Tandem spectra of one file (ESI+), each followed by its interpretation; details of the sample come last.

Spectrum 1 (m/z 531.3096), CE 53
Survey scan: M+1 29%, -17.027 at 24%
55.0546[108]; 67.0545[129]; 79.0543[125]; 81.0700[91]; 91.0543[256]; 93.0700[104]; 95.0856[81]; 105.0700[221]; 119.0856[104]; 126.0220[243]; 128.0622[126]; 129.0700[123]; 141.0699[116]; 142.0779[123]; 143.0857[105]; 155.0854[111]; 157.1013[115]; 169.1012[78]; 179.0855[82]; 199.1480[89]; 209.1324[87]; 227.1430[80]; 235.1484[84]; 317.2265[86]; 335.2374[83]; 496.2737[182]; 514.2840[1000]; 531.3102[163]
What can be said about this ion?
Tentative composition C26H47N2O7S+. Another ion of the same compound would help confirm this. Estimated probability 0.74. Observed at 5.8 min.
Annotated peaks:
  m/z 531.3102 precursor
  m/z 514.2840 C26H44NO7S+ (NH3 lost)
  m/z 496.2737 C26H42NO6S+ (H2O + NH3 lost)
  m/z 227.1430 C16H19O+
  m/z 199.1480 C15H19+
  m/z 169.1012 C13H13+
  m/z 157.1013 C12H13+
  m/z 155.0854 C12H11+
  m/z 143.0857 C11H11+
  m/z 142.0779 C11H10+•
  m/z 141.0699 C11H9+
  m/z 129.0700 C10H9+
  m/z 128.0622 C10H8+•
  m/z 126.0220 C2H8NO3S+
  m/z 119.0856 C9H11+
  m/z 105.0700 C8H9+
  m/z 95.0856 C7H11+
  m/z 93.0700 C7H9+
  m/z 91.0543 C7H7+
  m/z 81.0700 C6H9+
  m/z 79.0543 C6H7+
  m/z 67.0545 C5H7+
  m/z 55.0546 C4H7+

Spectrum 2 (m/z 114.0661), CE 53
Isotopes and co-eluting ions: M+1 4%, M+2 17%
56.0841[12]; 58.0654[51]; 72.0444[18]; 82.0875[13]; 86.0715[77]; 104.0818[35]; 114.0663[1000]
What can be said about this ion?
Tentatively Creatinine, CN1CC(=O)NC1=N (C4H7N3O, [M+H]+). Estimated probability 0.58. Observed at 5.8 min.
Annotated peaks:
  m/z 114.0663 precursor
  m/z 86.0715 C3H8N3+ (CO lost)
  m/z 72.0444 C3H6NO+ (CH2N2 lost)
  m/z 58.0654 C3H8N+ (CN2O lost)
Possible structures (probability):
  Creatinine, CN1CC(=O)NC1=N as [M+H]+ 58%
  Creatine, CN(CC(=O)O)C(=N)N as [M+H-H2O]+ 12%
  not listed 30%

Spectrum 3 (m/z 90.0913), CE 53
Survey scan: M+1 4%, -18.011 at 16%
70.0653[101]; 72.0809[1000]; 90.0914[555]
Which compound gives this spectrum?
Likely Dimethylethanolamine, CN(C)CCO (C4H11NO, [M+H]+). Class: Organonitrogen compounds. Estimated probability 0.77. Observed at 5.8 min.
Annotated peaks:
  m/z 90.0914 precursor
  m/z 72.0809 C4H10N+ (H2O lost)
Possible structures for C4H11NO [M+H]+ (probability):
  Dimethylethanolamine, CN(C)CCO 77%
  not listed 23%

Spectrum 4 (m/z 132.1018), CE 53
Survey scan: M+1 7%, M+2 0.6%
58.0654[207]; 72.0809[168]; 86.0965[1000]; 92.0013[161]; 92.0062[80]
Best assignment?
C6H14NO2+; most likely C6H13NO2 as [M+H]+. No structure assigned. Class: Carboxylic acids and derivatives. Estimated probability 0.83. Observed at 5.8 min.
Annotated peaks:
  m/z 86.0965 C5H12N+ (CH2O2 lost)
  m/z 72.0809 C4H10N+ (C2H4O2 lost)
  m/z 58.0654 C3H8N+ (C3H6O2 lost)

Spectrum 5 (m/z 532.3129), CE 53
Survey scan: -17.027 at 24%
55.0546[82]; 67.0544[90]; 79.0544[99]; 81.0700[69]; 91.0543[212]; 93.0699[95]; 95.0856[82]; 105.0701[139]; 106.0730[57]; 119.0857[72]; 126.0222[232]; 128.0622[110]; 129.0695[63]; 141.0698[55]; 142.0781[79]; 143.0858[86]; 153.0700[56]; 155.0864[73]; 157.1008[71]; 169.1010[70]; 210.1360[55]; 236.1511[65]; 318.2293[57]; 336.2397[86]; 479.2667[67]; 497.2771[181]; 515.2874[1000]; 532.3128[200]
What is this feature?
Precursor loses NH3 to 515.2874, H2O + NH3 to 497.2771. Fragments with one fitting formula: 169.1010 C13H13+, 143.0858 C11H11+, 141.0698 C11H9+, 119.0857 C9H11+, 105.0701 C8H9+, 95.0856 C7H11+, 93.0699 C7H9+, 91.0543 C7H7+, 81.0700 C6H9+, 79.0544 C6H7+, 67.0544 C5H7+, 55.0546 C4H7+. Observed at 5.8 min.

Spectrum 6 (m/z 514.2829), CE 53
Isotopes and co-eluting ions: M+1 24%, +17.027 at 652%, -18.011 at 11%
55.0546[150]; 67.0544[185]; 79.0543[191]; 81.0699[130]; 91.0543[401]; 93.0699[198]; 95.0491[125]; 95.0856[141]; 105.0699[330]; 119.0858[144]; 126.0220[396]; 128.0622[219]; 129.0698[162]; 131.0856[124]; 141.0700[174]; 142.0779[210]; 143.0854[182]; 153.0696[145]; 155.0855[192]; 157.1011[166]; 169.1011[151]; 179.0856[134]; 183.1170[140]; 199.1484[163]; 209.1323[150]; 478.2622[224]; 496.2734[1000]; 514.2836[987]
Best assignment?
Tentative composition C26H44NO7S+. Class: Steroids and steroid derivatives. Estimated probability 0.76. Observed at 5.8 min.
Annotated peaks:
  m/z 514.2836 precursor
  m/z 496.2734 C26H42NO6S+ (H2O lost)
  m/z 478.2622 C26H40NO5S+ (2 H2O lost)
  m/z 209.1323 C16H17+
  m/z 199.1484 C15H19+
  m/z 183.1170 C14H15+
  m/z 179.0856 C14H11+
  m/z 169.1011 C13H13+
  m/z 157.1011 C12H13+
  m/z 155.0855 C12H11+
  m/z 153.0696 C12H9+
  m/z 143.0854 C11H11+
  m/z 142.0779 C11H10+•
  m/z 141.0700 C11H9+
  m/z 131.0856 C10H11+
  m/z 129.0698 C10H9+
  m/z 128.0622 C10H8+•
  m/z 126.0220 C2H8NO3S+
  m/z 119.0858 C9H11+
  m/z 105.0699 C8H9+
  m/z 95.0856 C7H11+
  m/z 95.0491 C6H7O+
  m/z 93.0699 C7H9+
  m/z 91.0543 C7H7+
  m/z 81.0699 C6H9+
  m/z 79.0543 C6H7+
  m/z 67.0544 C5H7+
  m/z 55.0546 C4H7+

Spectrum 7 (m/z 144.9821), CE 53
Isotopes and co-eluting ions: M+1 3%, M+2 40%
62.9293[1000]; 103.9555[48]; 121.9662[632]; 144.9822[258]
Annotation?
Likely inorganic or metal-containing ion. Estimated probability 0.80. Observed at 5.8 min.

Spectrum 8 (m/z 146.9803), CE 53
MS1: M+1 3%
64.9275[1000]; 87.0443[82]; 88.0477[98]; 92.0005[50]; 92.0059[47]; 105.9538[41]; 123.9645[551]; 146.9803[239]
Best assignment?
Likely inorganic or metal-containing ion. Estimated probability 0.80. Observed at 5.8 min.

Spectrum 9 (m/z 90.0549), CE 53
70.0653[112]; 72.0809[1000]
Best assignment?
Ion formula C3H8NO2+; adduct and structure open. Some main peaks are unassigned, so the spectrum may be mixed. The spectrum may be mixed. Observed at 5.9 min.

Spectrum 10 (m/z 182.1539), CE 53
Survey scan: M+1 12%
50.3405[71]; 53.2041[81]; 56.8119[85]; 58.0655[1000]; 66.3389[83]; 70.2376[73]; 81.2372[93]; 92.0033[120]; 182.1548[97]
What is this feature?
Ion formula C11H20NO+; adduct and structure open. Estimated probability 0.99. Observed at 5.9 min.
Annotated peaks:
  m/z 182.1548 precursor
  m/z 58.0655 C3H8N+ (C8H12O lost)

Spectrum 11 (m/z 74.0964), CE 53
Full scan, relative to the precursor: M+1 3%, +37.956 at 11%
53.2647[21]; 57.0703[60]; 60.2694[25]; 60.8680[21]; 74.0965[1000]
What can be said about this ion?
Ion formula C4H12N+; adduct and structure open. A better scan would help confirm this. Observed at 5.9 min.

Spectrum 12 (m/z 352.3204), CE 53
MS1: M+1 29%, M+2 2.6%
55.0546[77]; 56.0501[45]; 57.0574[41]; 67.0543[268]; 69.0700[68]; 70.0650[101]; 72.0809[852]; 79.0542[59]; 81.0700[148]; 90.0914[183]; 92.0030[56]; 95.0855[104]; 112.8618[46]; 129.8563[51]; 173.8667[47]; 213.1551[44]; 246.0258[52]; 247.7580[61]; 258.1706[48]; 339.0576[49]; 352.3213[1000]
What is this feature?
[M+H]+ of C22H41NO2; a weak lead is 2-(dimethylamino)ethyl (9Z,12Z)-octadeca-9,12-dienoate, CCCCCC=CCC=CCCCCCCCC(=O)OCCN(C)C or something close to it. Class: Fatty Acyls. Estimated probability 0.54. Observed at 5.9 min.
Annotated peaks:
  m/z 352.3213 precursor
  m/z 95.0855 C7H11+
  m/z 90.0914 C4H12NO+
  m/z 81.0700 C6H9+
  m/z 79.0542 C6H7+
  m/z 72.0809 C4H10N+
  m/z 70.0650 C4H8N+
  m/z 69.0700 C5H9+
  m/z 67.0543 C5H7+
  m/z 56.0501 C3H6N+
  m/z 55.0546 C4H7+
Possible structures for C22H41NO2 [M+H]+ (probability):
  2-(dimethylamino)ethyl (9Z,12Z)-octadeca-9,12-dienoate, CCCCCC=CCC=CCCCCCCCC(=O)OCCN(C)C 54%
  N-(1-hydroxybutan-2-yl)octadeca-9,12-dienamide, CCCCCC=CCC=CCCCCCCCC(=O)NC(CC)CO 5%
  not listed 41%

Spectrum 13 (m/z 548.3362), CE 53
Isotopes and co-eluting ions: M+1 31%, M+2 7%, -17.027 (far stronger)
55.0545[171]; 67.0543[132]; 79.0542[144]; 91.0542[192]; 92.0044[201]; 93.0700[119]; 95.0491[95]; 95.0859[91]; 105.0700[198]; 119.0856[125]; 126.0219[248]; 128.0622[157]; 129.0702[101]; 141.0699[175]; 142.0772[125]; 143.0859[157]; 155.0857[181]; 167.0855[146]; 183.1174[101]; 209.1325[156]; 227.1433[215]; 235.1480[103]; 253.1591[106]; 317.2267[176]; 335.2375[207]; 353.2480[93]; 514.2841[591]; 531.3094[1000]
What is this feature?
Ranked ion formulas (unconfirmed): C26H50N3O7S+ (score 0.53, explains 88%). The first would be C26H46N2O7S as [M+NH4]+. Under C26H50N3O7S+: peaks explained: 531.3094 C26H47N2O7S+, 317.2267 C16H33N2O2S+, 227.1433 C16H19O+, 183.1174 C14H15+, 155.0857 C12H11+, 143.0859 C11H11+, 141.0699 C11H9+, 129.0702 C10H9+, 126.0219 C2H8NO3S+, 119.0856 C9H11+, 105.0700 C8H9+, 95.0859 C7H11+, 95.0491 C6H7O+, 93.0700 C7H9+, 91.0542 C7H7+, 79.0542 C6H7+, 67.0543 C5H7+, 55.0545 C4H7+. Precursor loses NH3 to 531.3094. Observed at 6.0 min.

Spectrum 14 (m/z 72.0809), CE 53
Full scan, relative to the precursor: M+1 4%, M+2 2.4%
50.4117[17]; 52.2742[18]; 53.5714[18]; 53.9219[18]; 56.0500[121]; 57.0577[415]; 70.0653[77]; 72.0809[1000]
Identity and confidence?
Ion formula C4H10N+; adduct and structure open. Estimated probability 1.00. Observed at 6.0 min.
Annotated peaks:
  m/z 72.0809 precursor
  m/z 56.0500 C3H6N+ (CH4 lost)

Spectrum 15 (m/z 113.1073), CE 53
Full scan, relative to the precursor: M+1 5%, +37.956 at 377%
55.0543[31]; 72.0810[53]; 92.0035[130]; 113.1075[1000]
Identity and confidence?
Ion formula C6H13N2+; adduct and structure open. Observed at 6.0 min.

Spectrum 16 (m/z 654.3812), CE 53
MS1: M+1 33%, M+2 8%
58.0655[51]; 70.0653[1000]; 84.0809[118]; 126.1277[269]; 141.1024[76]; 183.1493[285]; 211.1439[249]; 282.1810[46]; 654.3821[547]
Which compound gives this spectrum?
Fragments with one fitting formula: 141.1024 C7H13N2O+, 126.1277 C8H16N+, 84.0809 C5H10N+, 70.0653 C4H8N+, 58.0655 C3H8N+. Observed at 6.0 min.

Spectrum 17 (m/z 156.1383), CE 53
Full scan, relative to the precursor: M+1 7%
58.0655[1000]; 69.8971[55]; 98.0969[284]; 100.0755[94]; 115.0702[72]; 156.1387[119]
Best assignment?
Tentatively Triacetonamine, CC1(C)CC(=O)CC(C)(C)N1 (C9H17NO, [M+H]+). Estimated probability 0.55. Observed at 6.0 min.
Annotated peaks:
  m/z 156.1387 precursor
  m/z 100.0755 C5H10NO+ (C4H8 lost)
  m/z 98.0969 C6H12N+ (C3H6O lost)
  m/z 58.0655 C3H8N+ (C6H10O lost)
Possible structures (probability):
  Triacetonamine, CC1(C)CC(=O)CC(C)(C)N1 as [M+H]+ 55%
  1,1,2,2-tetramethylpiperidin-1-ium-4-one, CC1(C)CC(=O)CC[N+]1(C)C as [M]+ 4%
  1,2,2,6-tetramethylpiperidin-4-one, CC1CC(=O)CC(C)(C)N1C as [M+H]+ 3%
  not listed 38%

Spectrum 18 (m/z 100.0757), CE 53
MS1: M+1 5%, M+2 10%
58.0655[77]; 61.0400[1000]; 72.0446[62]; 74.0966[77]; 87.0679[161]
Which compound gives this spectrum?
C5H10NO+; most likely C5H9NO as [M+H]+. No structure assigned. Some main peaks are unassigned, so the spectrum may be mixed. Observed at 6.1 min.

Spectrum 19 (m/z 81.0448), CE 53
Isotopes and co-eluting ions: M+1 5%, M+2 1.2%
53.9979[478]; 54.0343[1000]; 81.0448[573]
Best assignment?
Tentative composition C4H5N2+. Estimated probability 0.77. Observed at 6.1 min.
Annotated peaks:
  m/z 81.0448 precursor
  m/z 54.0343 C3H4N+ (HCN lost)
Possible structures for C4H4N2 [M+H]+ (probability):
  Pyrimidine, c1cncnc1 17%
  Pyrazine, c1cnccn1 7%
  Pyridazine, c1ccnnc1 4%
  not listed 72%

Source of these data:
Organism or sample type: Mus musculus
Acquired on: Thermo Q Exactive Orbitrap
Sample: dose: 3 µg per mouse; material: duodenum intestinal content; time: 4 h after injection; treatment: intracerebroventricular leptin; sample source: Intestinal content; chromatography: HILIC; Merck SeQuant ZIC-HILIC (150 x 2.1 mm, 5 µm)
Project: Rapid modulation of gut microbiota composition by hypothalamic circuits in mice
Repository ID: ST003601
